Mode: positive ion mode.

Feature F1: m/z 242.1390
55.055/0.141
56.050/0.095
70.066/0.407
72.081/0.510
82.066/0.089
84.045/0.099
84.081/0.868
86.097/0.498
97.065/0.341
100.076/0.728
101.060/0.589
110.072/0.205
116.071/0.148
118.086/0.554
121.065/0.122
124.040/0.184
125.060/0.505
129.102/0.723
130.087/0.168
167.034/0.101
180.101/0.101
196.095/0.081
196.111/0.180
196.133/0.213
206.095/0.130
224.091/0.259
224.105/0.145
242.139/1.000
Ion C12H20NO4+, likely [M+H]+ of C12H19NO4; structure open. Observed at 0.4 min.
Annotated peaks: 55.055 C4H7+ (loss of C8H13NO4); 56.050 C3H6N+ (loss of C9H14O4); 70.066 C4H8N+ (loss of C8H12O4); 72.081 C4H10N+ (loss of C8H10O4); 82.066 C5H8N+ (loss of C7H12O4); 84.045 C4H6NO+ (loss of C8H14O3); 84.081 C5H10N+ (loss of C7H10O4); 86.097 C5H12N+ (loss of C7H8O4); 97.065 C6H9O+ (loss of C6H11NO3); 100.076 C5H10NO+ (loss of C7H10O3); 101.060 C5H9O2+ (loss of C7H11NO2); 116.071 C5H10NO2+ (loss of C7H10O2); 118.086 C5H12NO2+ (loss of C7H8O2); 121.065 C8H9O+ (loss of C4H11NO3); 124.040 C6H6NO2+ (loss of C6H14O2); 125.060 C7H9O2+ (loss of C5H11NO2); 130.087 C6H12NO2+ (loss of C6H8O2); 206.095 C12H14O3+•; 224.105 C12H16O4+•; 242.139 C12H20NO4+ (precursor)

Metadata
Organism: Rattus norvegicus
Acquired on: Q Exactive
Sample: treatment: prebiotic diet (GOS and polydextrose); strain: Sprague Dawley; material: feces; time: time point 1; latitude and longitude as deposited: 42.06 N, 87.67 W; extract: methanol-water methanol-water (1:1); method: C18 reverse phase, positive mode, Q Exactive
Dataset: ONR Primary - Stool and Plasma
Accession: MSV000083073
